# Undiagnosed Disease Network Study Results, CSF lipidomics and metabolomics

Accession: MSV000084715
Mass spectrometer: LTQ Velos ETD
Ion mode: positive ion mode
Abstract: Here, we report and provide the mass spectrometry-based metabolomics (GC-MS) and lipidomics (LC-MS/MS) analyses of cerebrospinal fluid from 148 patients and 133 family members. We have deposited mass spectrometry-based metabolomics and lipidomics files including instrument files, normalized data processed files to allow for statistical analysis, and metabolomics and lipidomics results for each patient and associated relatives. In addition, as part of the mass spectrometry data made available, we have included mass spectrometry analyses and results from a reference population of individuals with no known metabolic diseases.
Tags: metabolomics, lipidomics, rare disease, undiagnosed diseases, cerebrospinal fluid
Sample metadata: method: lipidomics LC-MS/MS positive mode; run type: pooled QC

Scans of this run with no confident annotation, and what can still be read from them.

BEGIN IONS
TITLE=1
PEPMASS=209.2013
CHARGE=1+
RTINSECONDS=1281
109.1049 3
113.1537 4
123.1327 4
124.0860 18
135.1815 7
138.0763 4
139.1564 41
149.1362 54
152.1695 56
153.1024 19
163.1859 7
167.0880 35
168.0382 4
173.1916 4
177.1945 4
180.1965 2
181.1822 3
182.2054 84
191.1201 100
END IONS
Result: Ion formula C13H25N2+; adduct and structure open. This scan alone may not settle the call.

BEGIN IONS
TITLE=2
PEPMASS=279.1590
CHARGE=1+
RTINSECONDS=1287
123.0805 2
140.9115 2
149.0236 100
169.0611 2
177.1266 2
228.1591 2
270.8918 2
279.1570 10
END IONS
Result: Tentatively Dibutyl phthalate, CCCCOC(=O)c1ccccc1C(=O)OCCCC or a related isomer (C16H22O4, [M+H]+). Class: Benzene and substituted derivatives. (p = 0.52).
Assigned peaks: 149.0236: C8H5O3+; 279.1570: C16H23O4+ precursor
Possible structures for C16H22O4 [M+H]+ (probability): Dibutyl phthalate, CCCCOC(=O)c1ccccc1C(=O)OCCCC, p=0.52; Diisobutyl phthalate, CC(C)COC(=O)c1ccccc1C(=O)OCC(C)C, p=0.05; Octyl hydrogen phthalate, CCCCCCCCOC(=O)c1ccccc1C(=O)O, p=0.04; not listed, p=0.39

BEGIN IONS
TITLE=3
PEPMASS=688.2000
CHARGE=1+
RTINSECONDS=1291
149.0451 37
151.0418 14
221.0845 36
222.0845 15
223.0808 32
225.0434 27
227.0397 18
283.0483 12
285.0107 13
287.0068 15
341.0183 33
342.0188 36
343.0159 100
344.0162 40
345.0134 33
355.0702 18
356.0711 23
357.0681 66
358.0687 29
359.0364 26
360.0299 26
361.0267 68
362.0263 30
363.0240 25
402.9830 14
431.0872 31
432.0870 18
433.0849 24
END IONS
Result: Fragments with one fitting formula: 149.0451 C5H9O5+. Formula: undetermined. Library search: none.

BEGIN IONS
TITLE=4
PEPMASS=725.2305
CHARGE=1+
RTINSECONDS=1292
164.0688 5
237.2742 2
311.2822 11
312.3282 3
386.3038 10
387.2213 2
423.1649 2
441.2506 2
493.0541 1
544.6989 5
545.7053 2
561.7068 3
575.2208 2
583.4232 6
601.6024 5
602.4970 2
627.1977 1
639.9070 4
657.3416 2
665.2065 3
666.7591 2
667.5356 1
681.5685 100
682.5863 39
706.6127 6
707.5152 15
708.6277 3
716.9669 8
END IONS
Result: Tentative composition C33H41O18+. This scan alone may not settle the call. Much of the strong signal is not assigned to this ion.

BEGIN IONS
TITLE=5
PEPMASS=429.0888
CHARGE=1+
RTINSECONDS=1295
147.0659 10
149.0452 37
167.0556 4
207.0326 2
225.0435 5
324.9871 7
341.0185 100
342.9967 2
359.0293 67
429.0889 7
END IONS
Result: Likely siloxane background ion. (p = 0.95)

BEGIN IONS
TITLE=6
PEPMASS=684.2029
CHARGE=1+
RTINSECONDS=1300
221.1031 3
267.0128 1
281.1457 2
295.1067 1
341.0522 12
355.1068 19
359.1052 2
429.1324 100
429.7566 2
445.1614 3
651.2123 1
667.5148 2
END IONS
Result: Likely siloxane background ion. This scan alone may not settle the call. (p = 0.93)

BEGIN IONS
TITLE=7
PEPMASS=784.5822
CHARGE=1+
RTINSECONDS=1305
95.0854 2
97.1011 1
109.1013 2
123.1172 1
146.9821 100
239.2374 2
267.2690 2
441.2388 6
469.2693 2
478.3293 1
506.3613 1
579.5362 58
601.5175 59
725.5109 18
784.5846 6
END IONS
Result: Tentative composition C42H84NNaO8P+. Class: Glycerophospholipids. (p = 0.63).
Assigned peaks: 146.9821: C2H5NaO4P+; 441.2388: C21H39NaO6P+; 579.5362: C37H71O4+; 601.5175: C37H70NaO4+; 725.5109: C39H75NaO8P+ loss of C3H9N; 784.5846: C42H84NNaO8P+ precursor

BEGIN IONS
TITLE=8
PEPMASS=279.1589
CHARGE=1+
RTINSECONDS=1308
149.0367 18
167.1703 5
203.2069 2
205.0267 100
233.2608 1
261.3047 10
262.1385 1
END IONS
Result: Ion formula C16H23O4+; adduct and structure open. This scan alone may not settle the call. Much of the strong signal is not assigned to this ion.

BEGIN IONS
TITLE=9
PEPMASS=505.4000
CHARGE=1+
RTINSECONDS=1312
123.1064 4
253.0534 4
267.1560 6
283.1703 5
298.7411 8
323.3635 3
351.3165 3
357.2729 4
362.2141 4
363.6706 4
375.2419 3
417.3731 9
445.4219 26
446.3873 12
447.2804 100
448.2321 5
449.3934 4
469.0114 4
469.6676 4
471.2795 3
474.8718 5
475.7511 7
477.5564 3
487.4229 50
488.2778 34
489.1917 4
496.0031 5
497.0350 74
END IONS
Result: Tentative composition C30H53N2O4+. This scan alone may not settle the call.

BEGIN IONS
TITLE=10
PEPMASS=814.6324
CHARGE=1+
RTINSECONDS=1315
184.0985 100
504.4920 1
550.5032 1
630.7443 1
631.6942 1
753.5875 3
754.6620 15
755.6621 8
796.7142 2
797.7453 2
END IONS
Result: Tentative composition C46H89NO8P+. This scan alone may not settle the call.

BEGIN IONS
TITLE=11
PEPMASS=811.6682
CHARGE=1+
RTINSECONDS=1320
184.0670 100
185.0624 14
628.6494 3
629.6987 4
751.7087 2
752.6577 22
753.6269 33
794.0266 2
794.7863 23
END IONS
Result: Tentative composition C47H92N2O6P+. This scan alone may not settle the call. Much of the strong signal is not assigned to this ion.

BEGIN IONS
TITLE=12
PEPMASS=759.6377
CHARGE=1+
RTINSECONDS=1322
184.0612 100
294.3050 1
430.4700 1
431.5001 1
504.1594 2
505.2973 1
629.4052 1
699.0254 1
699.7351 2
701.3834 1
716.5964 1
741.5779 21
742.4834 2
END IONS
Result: Tentative composition C43H88N2O6P+.

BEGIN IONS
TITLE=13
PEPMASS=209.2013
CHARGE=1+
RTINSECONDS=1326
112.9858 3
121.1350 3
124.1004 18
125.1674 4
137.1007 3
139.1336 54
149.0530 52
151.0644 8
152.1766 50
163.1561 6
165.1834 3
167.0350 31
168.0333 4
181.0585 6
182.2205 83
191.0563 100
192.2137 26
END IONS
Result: Ion formula C13H25N2+; adduct and structure open. This scan alone may not settle the call.

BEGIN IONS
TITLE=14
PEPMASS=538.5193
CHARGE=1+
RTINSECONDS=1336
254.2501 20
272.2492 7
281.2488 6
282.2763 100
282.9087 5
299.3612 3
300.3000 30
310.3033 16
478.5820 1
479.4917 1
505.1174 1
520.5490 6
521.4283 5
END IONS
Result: Ion formula C34H68NO3+; adduct and structure open.

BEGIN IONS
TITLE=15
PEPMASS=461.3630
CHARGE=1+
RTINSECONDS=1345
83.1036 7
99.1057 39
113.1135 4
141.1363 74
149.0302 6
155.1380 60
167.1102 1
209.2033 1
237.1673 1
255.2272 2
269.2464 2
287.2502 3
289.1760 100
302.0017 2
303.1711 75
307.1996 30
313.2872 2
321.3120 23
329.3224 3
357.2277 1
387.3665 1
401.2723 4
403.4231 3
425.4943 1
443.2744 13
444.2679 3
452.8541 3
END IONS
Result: Ion formula C29H49O4+; adduct and structure open. This scan alone may not settle the call. Much of the strong signal is not assigned to this ion.

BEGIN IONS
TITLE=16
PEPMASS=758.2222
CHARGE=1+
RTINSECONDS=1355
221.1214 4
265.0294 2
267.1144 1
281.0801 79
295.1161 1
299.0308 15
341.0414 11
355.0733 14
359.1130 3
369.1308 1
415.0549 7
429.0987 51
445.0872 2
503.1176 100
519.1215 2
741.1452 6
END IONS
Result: Likely siloxane background ion. This scan alone may not settle the call. (p = 0.93)

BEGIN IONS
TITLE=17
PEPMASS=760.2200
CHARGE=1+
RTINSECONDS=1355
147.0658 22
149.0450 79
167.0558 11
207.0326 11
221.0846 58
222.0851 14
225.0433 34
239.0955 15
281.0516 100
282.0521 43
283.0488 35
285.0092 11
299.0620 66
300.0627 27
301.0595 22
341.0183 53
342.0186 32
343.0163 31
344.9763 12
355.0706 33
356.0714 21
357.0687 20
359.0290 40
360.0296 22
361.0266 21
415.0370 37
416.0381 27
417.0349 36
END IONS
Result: Fragments with one fitting formula: 149.0450 C5H9O5+, 147.0658 C6H11O4+. Formula: undetermined. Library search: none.

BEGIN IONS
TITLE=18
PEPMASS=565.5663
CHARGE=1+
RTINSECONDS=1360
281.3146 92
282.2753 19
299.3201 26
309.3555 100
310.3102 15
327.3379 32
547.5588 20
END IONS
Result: Ion formula C36H73N2O2+; adduct and structure open. This scan alone may not settle the call. Much of the strong signal is not assigned to this ion.

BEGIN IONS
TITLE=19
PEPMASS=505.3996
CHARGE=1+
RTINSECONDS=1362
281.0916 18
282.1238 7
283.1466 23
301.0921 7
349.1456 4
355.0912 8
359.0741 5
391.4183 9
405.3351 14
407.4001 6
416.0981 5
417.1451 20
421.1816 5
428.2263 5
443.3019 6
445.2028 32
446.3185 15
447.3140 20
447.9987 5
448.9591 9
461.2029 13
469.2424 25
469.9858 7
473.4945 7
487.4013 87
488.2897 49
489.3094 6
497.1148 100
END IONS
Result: Tentative composition C30H53N2O4+. This scan alone may not settle the call.
